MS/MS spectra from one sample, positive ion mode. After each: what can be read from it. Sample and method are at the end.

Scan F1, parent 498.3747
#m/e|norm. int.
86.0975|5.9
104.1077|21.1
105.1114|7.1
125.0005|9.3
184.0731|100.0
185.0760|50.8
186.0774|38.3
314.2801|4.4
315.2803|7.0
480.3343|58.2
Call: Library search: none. No confident formula. By mass alone: 104.1077 C5H14NO+, 86.0975 C5H12N+. Commonly read as 104.1077 (choline), though other structures fit. Retention time: 1.5 min.

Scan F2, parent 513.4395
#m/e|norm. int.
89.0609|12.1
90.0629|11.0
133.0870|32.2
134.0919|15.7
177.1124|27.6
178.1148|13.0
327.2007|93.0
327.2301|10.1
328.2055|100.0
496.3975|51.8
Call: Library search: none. No confident formula. By mass alone: 133.0870 C6H13O3+, 89.0609 C4H9O2+. Commonly read as 133.0870 (polyethylene glycol unit), though other structures fit. Retention time: 1.6 min.

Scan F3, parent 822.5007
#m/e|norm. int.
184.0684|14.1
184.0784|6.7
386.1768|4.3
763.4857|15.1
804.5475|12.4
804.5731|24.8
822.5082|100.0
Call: Ion formula probably C48H69N3NaO7+. This ion alone may not settle the call. Retention time: 5.0 min.

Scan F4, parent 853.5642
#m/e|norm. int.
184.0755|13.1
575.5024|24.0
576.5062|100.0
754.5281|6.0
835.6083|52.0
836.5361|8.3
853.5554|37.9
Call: Probably PI 34:2, C43H79O13P, as [M+NH4]+. The selected precursor is its M+1 isotope peak. Confidence 0.90. Retention time: 5.3 min.

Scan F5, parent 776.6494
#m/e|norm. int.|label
184.0725|16.8|C9H12O4+•
477.3629|2.0|
503.3781|1.7|
577.5288|1.3|
591.3681|1.3|
634.6387|1.9|
635.6382|6.7|C42H83O3+ (C2H8NO4P lost)
716.4488|1.5|
759.6245|2.5|C44H88O7P+ (NH3 lost)
776.6558|100.0|C44H91NO7P+ precursor
Call: Ion formula probably C44H91NO7P+. Confidence 0.75. Retention time: 8.2 min.

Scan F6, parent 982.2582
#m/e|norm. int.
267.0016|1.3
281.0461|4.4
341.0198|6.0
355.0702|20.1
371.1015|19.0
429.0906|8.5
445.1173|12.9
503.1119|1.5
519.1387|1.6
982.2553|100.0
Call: Likely siloxane background ion. Confidence 0.95. Retention time: 8.2 min.

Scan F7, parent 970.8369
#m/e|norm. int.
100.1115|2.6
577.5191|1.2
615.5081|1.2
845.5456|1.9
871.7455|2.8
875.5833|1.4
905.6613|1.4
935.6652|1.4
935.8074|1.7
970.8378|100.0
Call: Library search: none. No confident formula. Mass differences fit H2O + NH3 to 935.8074. By mass alone: 100.1115 C6H14N+. Retention time: 9.4 min.

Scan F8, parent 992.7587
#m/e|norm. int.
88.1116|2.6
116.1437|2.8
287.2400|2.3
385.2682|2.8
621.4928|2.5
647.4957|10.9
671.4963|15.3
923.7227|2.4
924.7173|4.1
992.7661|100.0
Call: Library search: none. No confident formula. By mass alone: 116.1437 C7H18N+, 88.1116 C5H14N+. Retention time: 9.8 min.

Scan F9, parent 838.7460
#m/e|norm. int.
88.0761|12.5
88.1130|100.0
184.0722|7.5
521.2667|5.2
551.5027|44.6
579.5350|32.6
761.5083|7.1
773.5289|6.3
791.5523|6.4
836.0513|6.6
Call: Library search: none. No confident formula. By mass alone: 88.1130 C5H14N+, 88.0761 C4H10NO+. Retention time: 10.0 min.

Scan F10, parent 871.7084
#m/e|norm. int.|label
549.4879|32.6|C35H65O4+
550.4911|46.2|C37H67K+•
573.4885|31.3|C37H65O4+
574.4919|53.8|
575.5042|55.8|C37H67O4+
576.5067|100.0|C39H69K+•
578.5222|29.6|C39H71K+•
597.4877|31.7|C34H70KO5+
598.4909|84.6|
854.7311|76.1|
Call: Ion formula probably C53H100KO6+. This ion alone may not settle the call. Confidence 0.54. Retention time: 10.0 min.

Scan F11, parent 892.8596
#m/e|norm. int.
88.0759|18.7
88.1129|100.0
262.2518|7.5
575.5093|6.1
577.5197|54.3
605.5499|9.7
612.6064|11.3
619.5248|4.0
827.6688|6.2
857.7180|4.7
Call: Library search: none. No confident formula. By mass alone: 88.1129 C5H14N+, 88.0759 C4H10NO+. Retention time: 10.2 min.

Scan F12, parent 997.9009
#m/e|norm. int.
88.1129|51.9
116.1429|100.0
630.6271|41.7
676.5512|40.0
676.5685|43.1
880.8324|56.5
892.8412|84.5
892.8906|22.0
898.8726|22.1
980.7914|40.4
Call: Ion formula probably C64H118NO6+. The selected precursor is its M+1 isotope peak. Confidence 0.76. Retention time: 10.3 min.

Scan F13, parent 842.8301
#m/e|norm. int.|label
236.2408|8.2|
264.2689|16.2|C18H34N+
264.2829|2.4|
586.5928|11.7|C40H76NO+
586.6163|6.9|
614.6230|5.4|C42H80NO+
784.5949|9.5|
825.6671|1.4|
842.8386|100.0|C56H108NO3+ precursor
Call: A weak lead: Cer 56:3;O2, C56H107NO3, [M+H]+. Confidence 0.59. Retention time: 10.3 min.

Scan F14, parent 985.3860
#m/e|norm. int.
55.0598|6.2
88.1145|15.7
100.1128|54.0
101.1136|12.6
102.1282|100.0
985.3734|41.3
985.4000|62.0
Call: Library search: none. No confident formula. By mass alone: 102.1282 C6H16N+, 100.1128 C6H14N+. Retention time: 10.4 min.

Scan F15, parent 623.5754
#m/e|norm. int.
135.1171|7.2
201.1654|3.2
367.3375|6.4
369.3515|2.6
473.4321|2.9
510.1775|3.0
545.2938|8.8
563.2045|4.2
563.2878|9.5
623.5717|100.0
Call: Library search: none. No confident formula. By mass alone: 135.1171 C10H15+. Retention time: 11.8 min.

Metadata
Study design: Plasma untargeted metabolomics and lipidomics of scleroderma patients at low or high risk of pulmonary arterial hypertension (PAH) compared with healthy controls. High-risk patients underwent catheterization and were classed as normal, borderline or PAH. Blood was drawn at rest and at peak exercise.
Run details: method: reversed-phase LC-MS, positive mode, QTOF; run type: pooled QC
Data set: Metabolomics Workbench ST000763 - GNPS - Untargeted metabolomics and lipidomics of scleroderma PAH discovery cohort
